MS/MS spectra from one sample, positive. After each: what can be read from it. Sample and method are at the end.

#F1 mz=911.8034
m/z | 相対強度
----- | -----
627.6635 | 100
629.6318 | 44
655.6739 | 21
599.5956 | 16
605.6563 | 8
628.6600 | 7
Ion formula C57H108NaO6+; adduct and structure open. A better scan would help confirm this. RT = 29.5 min

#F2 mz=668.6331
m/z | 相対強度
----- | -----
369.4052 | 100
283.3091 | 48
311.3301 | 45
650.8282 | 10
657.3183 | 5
Ion formula probably C45H82NO2+. A better scan would help confirm this. Much of the strong signal is not assigned to this ion. RT = 29.4 min

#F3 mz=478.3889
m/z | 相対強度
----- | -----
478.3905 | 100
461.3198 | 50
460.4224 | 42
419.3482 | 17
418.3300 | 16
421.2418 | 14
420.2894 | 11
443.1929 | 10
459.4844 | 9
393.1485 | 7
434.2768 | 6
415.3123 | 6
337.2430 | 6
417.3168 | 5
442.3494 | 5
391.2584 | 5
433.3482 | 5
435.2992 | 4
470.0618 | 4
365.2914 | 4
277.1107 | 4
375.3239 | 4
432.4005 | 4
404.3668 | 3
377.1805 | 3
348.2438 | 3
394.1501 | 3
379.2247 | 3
Ion formula probably C29H52NO4+. A better scan would help confirm this. RT = 29.2 min

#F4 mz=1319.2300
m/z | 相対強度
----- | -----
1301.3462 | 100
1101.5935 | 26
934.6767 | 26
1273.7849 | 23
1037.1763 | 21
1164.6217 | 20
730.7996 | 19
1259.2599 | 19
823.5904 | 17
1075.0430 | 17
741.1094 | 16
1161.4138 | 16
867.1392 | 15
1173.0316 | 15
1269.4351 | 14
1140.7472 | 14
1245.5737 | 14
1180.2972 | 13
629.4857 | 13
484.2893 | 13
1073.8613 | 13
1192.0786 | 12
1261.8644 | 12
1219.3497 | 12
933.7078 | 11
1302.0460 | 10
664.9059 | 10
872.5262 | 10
Ion formula probably C90H160NO4+. Another ion of the same compound would help confirm this. RT = 29.4 min

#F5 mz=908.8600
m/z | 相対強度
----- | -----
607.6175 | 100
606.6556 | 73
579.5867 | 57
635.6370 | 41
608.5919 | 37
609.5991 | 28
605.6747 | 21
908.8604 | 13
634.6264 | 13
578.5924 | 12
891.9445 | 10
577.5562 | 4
Ion formula probably C57H114NO6+. A better scan would help confirm this. RT = 29.5 min

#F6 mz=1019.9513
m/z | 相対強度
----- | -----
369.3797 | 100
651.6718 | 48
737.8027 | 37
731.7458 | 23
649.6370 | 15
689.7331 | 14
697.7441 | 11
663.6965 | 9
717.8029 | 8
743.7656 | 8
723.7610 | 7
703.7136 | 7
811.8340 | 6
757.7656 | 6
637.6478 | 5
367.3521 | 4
Ion formula probably C72H123O2+. A better scan would help confirm this. Much of the strong signal is not assigned to this ion. RT = 29.3 min

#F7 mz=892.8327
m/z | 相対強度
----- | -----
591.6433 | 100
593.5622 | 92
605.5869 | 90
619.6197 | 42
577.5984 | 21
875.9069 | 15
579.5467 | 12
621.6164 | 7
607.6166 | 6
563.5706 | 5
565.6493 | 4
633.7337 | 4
Ion formula probably C56H110NO6+. RT = 29.1 min.
Peak assignments: 591.6433 C41H83O+; 605.5869 C40H77O3+; 621.6164 C41H81O3+

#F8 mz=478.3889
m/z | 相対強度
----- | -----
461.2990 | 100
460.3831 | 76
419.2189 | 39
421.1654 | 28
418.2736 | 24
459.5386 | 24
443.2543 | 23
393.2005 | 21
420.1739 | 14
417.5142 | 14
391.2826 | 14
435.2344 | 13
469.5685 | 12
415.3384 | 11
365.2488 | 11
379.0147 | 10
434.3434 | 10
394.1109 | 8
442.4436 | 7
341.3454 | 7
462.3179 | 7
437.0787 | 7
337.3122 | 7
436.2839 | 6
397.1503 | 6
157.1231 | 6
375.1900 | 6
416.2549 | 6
Ion formula probably C29H52NO4+. RT = 29.8 min

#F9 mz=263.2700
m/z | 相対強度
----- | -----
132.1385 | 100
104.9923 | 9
Ion formula probably C14H35N2O2+. RT = 29.8 min.
Peak assignments: 132.1385 C7H18NO+

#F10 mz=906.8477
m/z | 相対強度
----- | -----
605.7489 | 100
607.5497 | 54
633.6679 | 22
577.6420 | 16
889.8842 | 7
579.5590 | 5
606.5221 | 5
Ion formula probably C57H112NO6+. RT = 29.4 min

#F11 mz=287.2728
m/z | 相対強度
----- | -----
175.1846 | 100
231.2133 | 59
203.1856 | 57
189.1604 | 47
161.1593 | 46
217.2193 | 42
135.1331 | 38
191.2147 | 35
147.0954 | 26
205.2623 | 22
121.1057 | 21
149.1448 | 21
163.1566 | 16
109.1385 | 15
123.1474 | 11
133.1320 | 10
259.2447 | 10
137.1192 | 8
Ion formula C21H35+; adduct and structure open. A better scan would help confirm this. Much of the strong signal is not assigned to this ion. RT = 29.4 min

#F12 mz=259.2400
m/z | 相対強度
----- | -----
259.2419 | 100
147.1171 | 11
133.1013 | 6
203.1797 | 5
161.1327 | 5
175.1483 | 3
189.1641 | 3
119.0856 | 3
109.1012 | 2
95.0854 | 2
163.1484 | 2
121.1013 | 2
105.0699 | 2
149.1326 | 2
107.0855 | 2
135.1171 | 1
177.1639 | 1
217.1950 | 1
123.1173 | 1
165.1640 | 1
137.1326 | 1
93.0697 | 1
By mass alone: 165.1640 C12H21+, 123.1173 C9H15+, 109.1012 C8H13+, 95.0854 C7H11+. RT = 29.3 min

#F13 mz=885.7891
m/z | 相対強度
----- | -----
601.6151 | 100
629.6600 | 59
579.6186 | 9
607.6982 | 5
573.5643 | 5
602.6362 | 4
Ion formula C55H106NaO6+; adduct and structure open. A better scan would help confirm this. RT = 29.5 min

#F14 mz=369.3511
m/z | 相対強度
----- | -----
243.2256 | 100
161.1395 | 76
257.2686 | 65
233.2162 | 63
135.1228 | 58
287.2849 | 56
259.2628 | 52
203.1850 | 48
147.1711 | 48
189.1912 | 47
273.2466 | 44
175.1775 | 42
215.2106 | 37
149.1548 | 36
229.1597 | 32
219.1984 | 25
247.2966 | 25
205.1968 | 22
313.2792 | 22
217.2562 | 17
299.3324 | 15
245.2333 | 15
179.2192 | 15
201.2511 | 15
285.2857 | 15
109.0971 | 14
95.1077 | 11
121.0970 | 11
Ion formula C27H45+; adduct and structure open. A better scan would help confirm this. Much of the strong signal is not assigned to this ion. RT = 29.4 min

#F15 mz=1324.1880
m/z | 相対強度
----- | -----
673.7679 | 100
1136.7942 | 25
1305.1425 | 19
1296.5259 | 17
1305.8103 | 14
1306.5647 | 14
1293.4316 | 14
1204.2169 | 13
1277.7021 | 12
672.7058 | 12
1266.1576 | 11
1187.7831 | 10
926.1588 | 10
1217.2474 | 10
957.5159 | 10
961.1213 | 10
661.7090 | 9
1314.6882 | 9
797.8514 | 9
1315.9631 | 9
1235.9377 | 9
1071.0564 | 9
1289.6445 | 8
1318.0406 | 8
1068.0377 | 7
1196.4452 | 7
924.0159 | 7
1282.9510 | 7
Ion formula probably C90H156NaO4+. Another ion of the same compound would help confirm this. RT = 29.3 min

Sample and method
Organism or sample type: Homo sapiens
Instrument: LTQ Velos ETD
Run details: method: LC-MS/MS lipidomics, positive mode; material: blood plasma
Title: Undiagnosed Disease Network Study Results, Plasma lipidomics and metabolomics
